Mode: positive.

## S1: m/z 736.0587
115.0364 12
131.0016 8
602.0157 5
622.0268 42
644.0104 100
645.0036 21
Ranked ion formulas (unconfirmed): C20H28NNaO25P+, score 0.32. Retention time: 1.3 min.

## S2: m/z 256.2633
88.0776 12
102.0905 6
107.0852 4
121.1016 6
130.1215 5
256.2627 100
C16H34NO+; most likely C16H33NO as [M+H]+. No structure assigned. Retention time: 8.4 min.

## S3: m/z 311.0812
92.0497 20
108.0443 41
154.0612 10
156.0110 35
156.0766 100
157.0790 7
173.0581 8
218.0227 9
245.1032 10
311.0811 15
[M+H]+ of C12H14N4O4S, probably Sulfadimethoxine, COc1cc(NS(=O)(=O)c2ccc(N)cc2)nc(OC)n1. Class: Benzene and substituted derivatives. Retention time: 4.5 min.
Peak assignments: m/z 92.0497 C6H6N+; m/z 108.0443 C6H6NO+; m/z 154.0612 C6H8N3O2+ (loss of C6H7NO2S); m/z 156.0110 C6H6NO2S+ (loss of C6H9N3O2); m/z 156.0766 C6H10N3O2+ (loss of C6H5NO2S); m/z 218.0227 C6H8N3O4S+ (loss of C6H7N); m/z 245.1032 C12H13N4O2+ (loss of H2O2S); m/z 311.0811 C12H15N4O4S+ precursor
Structure candidates for C12H14N4O4S [M+H]+, most likely first: 0.79 Sulfadimethoxine, COc1cc(NS(=O)(=O)c2ccc(N)cc2)nc(OC)n1; 0.09 sulphamoprine, COc1cc(OC)nc(NS(=O)(=O)c2ccc(N)cc2)n1; 0.05 Sulfadoxine, COc1ncnc(NS(=O)(=O)c2ccc(N)cc2)c1OC; 0.07 none of these

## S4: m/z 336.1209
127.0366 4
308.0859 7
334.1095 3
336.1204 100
The ion is C18H19NNaO4+. This ion alone may not settle the call. Retention time: 6.4 min.

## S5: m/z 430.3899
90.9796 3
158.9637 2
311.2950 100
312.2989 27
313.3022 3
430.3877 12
[M]+ of C25H52NO4; a weak lead is bis(2-hydroxyethyl)-methyl-(2-octadecanoyloxyethyl)azanium, CCCCCCCCCCCCCCCCCC(=O)OCC[N+](C)(CCO)CCO or something close to it. Retention time: 8.2 min.
Peak assignments: m/z 311.2950 C20H39O2+ (loss of C5H13NO2); m/z 430.3877 C25H52NO4+ precursor
Structure candidates, most likely first: 0.62 bis(2-hydroxyethyl)-methyl-(2-octadecanoyloxyethyl)azanium, CCCCCCCCCCCCCCCCCC(=O)OCC[N+](C)(CCO)CCO as [M]+; 0.04 2-(2-prop-2-enoxyethoxy)ethyl octadecanoate, C=CCOCCOCCOC(=O)CCCCCCCCCCCCCCCCC as [M+NH4]+; 0.03 2-[2-[2-(methylamino)ethoxy]ethoxy]ethyl octadecanoate, CCCCCCCCCCCCCCCCCC(=O)OCCOCCOCCNC as [M+H]+; 0.31 none of these

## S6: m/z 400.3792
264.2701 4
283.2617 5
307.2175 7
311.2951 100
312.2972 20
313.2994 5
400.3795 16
The ion is C24H50NO3+. A better scan would help confirm this. Retention time: 8.4 min.
Peak assignments: m/z 311.2951 C20H39O2+ (loss of C4H11NO); m/z 400.3795 C24H50NO3+ precursor

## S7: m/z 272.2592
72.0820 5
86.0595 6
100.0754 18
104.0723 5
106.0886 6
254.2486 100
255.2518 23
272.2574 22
C16H34NO2+; most likely C16H33NO2 as [M+H]+. No structure assigned. Retention time: 6.0 min.
Peak assignments: m/z 86.0595 C4H8NO+ (loss of C12H26O); m/z 100.0754 C5H10NO+ (loss of C11H24O); m/z 254.2486 C16H32NO+ (loss of H2O); m/z 272.2574 C16H34NO2+ precursor
Structure candidates for C16H33NO2 [M+H]+, most likely first: 0.11 CCCCCCCCCCCCN1CCOC(O)C1 (in silico); 0.89 none of these

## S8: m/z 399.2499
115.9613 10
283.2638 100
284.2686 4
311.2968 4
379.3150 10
Tentative composition C18H40O7P+. A better scan would help confirm this. Much of the strong signal is not assigned to this ion. Retention time: 7.4 min.

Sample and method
Source given for the study: food metagenome
Acquired on: maXis
Preparation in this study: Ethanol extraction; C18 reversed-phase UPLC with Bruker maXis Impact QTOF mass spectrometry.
Sample metadata: method: C18 RP-UPLC, Bruker maXis Impact QTOF; extract: ethanol; material: food
Dataset: ONR - Human Diet - QTOF
